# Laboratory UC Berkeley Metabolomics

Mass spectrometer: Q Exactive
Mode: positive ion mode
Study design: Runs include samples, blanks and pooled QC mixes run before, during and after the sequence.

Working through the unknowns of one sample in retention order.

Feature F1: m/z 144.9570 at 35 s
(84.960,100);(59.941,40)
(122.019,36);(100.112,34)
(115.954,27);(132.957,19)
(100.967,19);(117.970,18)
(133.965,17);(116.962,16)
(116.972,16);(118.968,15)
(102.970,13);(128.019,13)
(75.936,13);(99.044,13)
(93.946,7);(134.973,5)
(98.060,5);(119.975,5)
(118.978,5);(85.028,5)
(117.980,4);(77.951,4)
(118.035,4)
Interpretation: Reads as inorganic or metal-containing ion.

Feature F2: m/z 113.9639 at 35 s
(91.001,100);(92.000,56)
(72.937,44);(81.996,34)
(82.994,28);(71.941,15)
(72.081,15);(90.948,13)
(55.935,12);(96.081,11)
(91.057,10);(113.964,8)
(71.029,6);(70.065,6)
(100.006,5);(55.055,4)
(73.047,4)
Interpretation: Reads as iron adduct ion (FeC2H4NO+). This scan alone may not settle the call.

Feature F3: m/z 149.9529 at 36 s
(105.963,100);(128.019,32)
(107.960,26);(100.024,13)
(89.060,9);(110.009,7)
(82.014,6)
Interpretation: Mass differences fit CO2 to 105.963.

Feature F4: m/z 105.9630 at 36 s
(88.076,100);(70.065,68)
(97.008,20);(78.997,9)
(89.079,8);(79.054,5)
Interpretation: Not annotated.

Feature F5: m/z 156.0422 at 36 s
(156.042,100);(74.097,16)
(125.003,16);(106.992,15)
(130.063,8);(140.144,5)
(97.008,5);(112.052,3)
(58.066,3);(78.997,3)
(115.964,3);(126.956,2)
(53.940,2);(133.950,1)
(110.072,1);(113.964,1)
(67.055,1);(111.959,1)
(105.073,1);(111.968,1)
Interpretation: Mass differences fit CO2 to 112.052, H3PO4 to 58.066. Fragments with one fitting formula: 58.066 C3H8N+.

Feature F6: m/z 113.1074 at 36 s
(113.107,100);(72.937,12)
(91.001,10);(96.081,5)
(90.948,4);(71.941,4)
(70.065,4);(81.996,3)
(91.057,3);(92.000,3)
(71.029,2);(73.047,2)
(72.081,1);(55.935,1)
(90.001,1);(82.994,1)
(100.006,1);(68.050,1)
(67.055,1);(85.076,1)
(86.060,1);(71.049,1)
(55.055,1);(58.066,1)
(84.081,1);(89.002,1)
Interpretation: Ion C6H13N2+, likely [M+H]+ of C6H12N2; structure open.

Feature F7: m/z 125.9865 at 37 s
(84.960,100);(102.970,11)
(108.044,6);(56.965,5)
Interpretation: Reads as calcium adduct ion (CaC3H4NO2+).

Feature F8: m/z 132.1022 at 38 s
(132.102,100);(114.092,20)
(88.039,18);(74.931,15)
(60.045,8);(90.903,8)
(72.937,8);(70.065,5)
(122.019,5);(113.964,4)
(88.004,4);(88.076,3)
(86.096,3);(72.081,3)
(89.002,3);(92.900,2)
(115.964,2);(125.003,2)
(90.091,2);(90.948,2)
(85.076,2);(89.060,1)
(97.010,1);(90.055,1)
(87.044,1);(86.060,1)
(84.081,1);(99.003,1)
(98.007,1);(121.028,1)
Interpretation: Ion C6H14NO2+, likely [M+H]+ of C6H13NO2; structure open.
Assigned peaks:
  132.102 C6H14NO2+ precursor
  114.092 C6H12NO+ loss of H2O
  90.091 C4H12NO+ loss of C2H2O
  90.055 C3H8NO2+ loss of C3H6
  89.060 C4H9O2+ loss of C2H5N
  88.076 C4H10NO+ loss of C2H4O
  88.039 C3H6NO2+ loss of C3H8
  87.044 C4H7O2+ loss of C2H7N
  86.096 C5H12N+ loss of CH2O2
  86.060 C4H8NO+ loss of C2H6O
  84.081 C5H10N+ loss of CH4O2
  72.081 C4H10N+ loss of C2H4O2
  70.065 C4H8N+ loss of C2H6O2
  60.045 C2H6NO+ loss of C4H8O

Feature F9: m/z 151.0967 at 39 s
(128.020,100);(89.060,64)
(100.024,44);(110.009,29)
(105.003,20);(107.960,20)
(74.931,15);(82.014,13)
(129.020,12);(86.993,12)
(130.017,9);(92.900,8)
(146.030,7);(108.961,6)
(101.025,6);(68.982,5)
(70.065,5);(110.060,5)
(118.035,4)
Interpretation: Ion formula C6H15O4+; adduct and structure open. Some main peaks are unassigned, so the spectrum may be mixed.

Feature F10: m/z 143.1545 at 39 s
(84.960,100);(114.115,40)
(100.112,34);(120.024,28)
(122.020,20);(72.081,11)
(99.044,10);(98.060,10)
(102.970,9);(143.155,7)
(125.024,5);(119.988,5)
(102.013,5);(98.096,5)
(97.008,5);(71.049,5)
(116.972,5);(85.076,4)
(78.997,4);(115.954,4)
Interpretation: Ion C8H19N2+, likely [M+H]+ of C8H18N2; structure open. Some main peaks are unassigned, so the spectrum may be mixed.

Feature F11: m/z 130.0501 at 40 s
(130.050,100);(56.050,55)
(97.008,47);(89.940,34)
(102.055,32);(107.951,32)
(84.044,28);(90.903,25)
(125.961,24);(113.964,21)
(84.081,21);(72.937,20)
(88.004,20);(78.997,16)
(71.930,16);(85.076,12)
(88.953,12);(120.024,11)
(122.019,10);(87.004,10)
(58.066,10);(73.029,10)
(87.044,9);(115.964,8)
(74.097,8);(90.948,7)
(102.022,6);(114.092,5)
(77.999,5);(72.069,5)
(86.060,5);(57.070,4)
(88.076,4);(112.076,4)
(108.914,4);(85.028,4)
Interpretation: Ion formula C5H8NO3+; adduct and structure open. Some main peaks are unassigned, so the spectrum may be mixed.

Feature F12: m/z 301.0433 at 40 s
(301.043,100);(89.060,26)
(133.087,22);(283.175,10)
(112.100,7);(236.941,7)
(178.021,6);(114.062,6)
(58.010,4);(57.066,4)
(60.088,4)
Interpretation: Fragments with one fitting formula: 89.060 C4H9O2+. Possible markers: 89.060 (polyethylene glycol unit).

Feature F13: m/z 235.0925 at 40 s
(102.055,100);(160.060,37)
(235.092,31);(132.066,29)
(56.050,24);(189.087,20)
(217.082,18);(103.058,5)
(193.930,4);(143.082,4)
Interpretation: Likely Ethylenediaminetriacetic acid, O=C(O)CNCCN(CC(=O)O)CC(=O)O (C8H14N2O6, [M+H]+).
Chance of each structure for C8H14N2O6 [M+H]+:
  0.71 Ethylenediaminetriacetic acid, O=C(O)CNCCN(CC(=O)O)CC(=O)O
  0.29 something else
Assigned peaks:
  235.092 C8H15N2O6+ precursor
  217.082 C8H13N2O5+ loss of H2O
  189.087 C7H13N2O4+ loss of CH2O2
  160.060 C6H10NO4+ (piece *CCN(CC(=O)O)CC(=O)O)
  143.082 C6H11N2O2+ loss of C2H4O4
  132.066 C5H10NO3+
  102.055 C4H8NO2+ (piece *CCNCC(=O)O)
  56.050 C3H6N+

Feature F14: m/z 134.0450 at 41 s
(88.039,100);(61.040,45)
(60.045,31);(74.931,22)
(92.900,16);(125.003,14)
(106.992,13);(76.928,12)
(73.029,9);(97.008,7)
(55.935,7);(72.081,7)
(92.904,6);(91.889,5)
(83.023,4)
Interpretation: Tentatively Iminodiacetic acid, O=C(O)CNCC(=O)O (C4H7NO4, [M+H]+).
Chance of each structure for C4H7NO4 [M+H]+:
  0.66 Iminodiacetic acid, O=C(O)CNCC(=O)O
  0.07 Aspartic acid, NC(CC(=O)O)C(=O)O
  0.27 something else
Assigned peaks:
  88.039 C3H6NO2+ loss of CH2O2
  73.029 C3H5O2+ loss of CH3NO2
  60.045 C2H6NO+ loss of C2H2O3

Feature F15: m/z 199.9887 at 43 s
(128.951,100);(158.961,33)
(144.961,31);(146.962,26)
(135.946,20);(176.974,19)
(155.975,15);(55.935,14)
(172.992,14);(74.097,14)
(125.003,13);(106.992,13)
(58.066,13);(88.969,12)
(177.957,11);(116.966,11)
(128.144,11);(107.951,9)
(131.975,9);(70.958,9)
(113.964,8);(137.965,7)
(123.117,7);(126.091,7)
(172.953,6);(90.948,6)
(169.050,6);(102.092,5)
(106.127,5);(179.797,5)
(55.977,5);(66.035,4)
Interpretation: Reads as inorganic or metal-containing ion.
